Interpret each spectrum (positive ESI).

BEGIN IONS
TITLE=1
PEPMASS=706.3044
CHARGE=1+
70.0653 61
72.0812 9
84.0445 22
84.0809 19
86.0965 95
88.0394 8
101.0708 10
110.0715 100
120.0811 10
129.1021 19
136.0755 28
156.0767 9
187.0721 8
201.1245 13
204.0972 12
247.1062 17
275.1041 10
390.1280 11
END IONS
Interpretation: Fragments with one fitting formula: 156.0767 C6H10N3O2+, 136.0755 C8H10NO+, 129.1021 C6H13N2O+, 120.0811 C8H10N+, 110.0715 C5H8N3+, 101.0708 C4H9N2O+, 88.0394 C3H6NO2+, 86.0965 C5H12N+, 84.0809 C5H10N+, 84.0445 C4H6NO+, 72.0812 C4H10N+, 70.0653 C4H8N+. Often a marker: 136.0755 (tyrosine immonium), 110.0715 (histidine immonium), 86.0965 (leucine or isoleucine immonium); isomers are possible. Retention 7.7 min. CE 32.

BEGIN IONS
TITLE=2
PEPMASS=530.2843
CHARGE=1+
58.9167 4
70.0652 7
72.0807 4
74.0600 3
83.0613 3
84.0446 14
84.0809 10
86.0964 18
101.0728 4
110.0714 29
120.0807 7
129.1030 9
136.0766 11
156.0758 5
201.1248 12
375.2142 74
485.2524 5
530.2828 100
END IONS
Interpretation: Fragments with one fitting formula: 120.0807 C8H10N+, 110.0714 C5H8N3+, 86.0964 C5H12N+, 84.0809 C5H10N+, 84.0446 C4H6NO+, 70.0652 C4H8N+. Often a marker: 110.0714 (histidine immonium), 86.0964 (leucine or isoleucine immonium), 84.0446 (glutamate or glutamine fragment); isomers are possible. Retention 7.7 min. CE 32.

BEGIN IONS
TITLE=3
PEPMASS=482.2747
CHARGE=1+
69.0700 3 C5H9+
125.0959 2 C8H13O+
145.1015 2 C11H13+
159.1171 3 C12H15+
169.1011 3 C13H13+
187.1117 4 C13H15O+
205.1216 2 C13H17O2+
222.1492 2 C13H20NO2+
236.1638 2 C14H22NO2+
306.1682 1
317.2116 2 C20H29O3+
334.2407 2
352.1654 2
352.2639 2 C24H34NO+
418.2570 2
436.2693 5 C24H38NO6+
464.2626 6
482.2747 100 precursor
END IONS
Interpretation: Likely formula C25H39NO8 ([M+H]+, ion C25H40NO8+). Retention 7.7 min. CE 32.

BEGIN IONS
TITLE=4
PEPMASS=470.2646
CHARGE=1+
82.0529 7
84.0806 4 C5H10N+
86.0966 8 C5H12N+
95.0604 6 C5H7N2+
110.0713 19 C5H8N3+
120.0815 5 C8H10N+
131.0858 4
204.1384 24 C13H18NO+
206.1539 5 C13H20NO+
212.1191 24 C13H14N3+
214.1343 10 C13H16N3+
218.1537 8 C14H20NO+
226.1332 21 C14H16N3+
227.1400 6 C11H19N2O3+
240.1476 4
299.1987 9
426.2748 100 C25H36N3O3+
470.2654 56 precursor
END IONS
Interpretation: Tentative composition C26H36N3O5+. Retention 7.7 min. CE 32.

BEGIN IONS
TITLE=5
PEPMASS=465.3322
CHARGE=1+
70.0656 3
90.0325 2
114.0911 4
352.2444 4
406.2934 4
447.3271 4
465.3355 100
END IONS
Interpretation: Tentative composition C26H45N2O5+. Retention 7.7 min. CE 32.

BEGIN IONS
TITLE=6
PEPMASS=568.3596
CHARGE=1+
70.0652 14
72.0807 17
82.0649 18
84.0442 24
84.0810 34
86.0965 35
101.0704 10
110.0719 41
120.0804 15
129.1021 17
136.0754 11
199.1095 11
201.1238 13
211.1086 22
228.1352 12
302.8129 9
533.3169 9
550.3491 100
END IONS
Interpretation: Mass differences fit H2O to 550.3491. Formula candidates: C29H50N3O8+ (score 0.62, explains 86%). If right, neutral C29H49N3O8, [M+H]+. Under C29H50N3O8+: peaks explained: 550.3491 C29H48N3O7+, 228.1352 C10H18N3O3+, 211.1086 C10H15N2O3+, 201.1238 C9H17N2O3+, 136.0754 C8H10NO+, 129.1021 C6H13N2O+, 120.0804 C8H10N+, 110.0719 C5H8N3+, 101.0704 C4H9N2O+, 86.0965 C5H12N+, 84.0810 C5H10N+, 84.0442 C4H6NO+, 82.0649 C5H8N+, 72.0807 C4H10N+, 70.0652 C4H8N+. Retention 7.7 min. CE 32.

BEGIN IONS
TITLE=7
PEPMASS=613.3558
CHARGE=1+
72.0809 9 C4H10N+
84.0445 17 C4H6NO+
84.0809 38 C5H10N+
86.0965 41 C5H12N+
102.0550 18 C4H8NO2+
110.0715 22 C5H8N3+
120.0809 13 C8H10N+
129.0665 5 C5H9N2O2+
129.1024 100 C6H13N2O+
136.0758 12 C8H10NO+
195.0840 5
197.1290 11 C10H17N2O2+
222.1235 4 C11H16N3O2+
240.1342 25 C11H18N3O3+
258.1447 5 C11H20N3O4+
260.1970 12 C12H26N3O3+
500.2704 3
613.3560 43 precursor
END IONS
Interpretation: Likely formula C28H48N6O9 ([M+H]+, ion C28H49N6O9+). The spectrum may be mixed. Retention 7.7 min. CE 32.

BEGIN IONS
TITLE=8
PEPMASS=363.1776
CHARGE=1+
110.0708 1
112.1121 1
243.1083 1
345.1670 3 C18H26NaO5+
363.1777 100 precursor
END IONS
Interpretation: Tentative composition C18H28NaO6+. A better scan would help confirm this. Retention 7.7 min. CE 32.

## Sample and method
MS platform: Thermo Q Exactive HF-X Orbitrap
Run type: pooled QC
This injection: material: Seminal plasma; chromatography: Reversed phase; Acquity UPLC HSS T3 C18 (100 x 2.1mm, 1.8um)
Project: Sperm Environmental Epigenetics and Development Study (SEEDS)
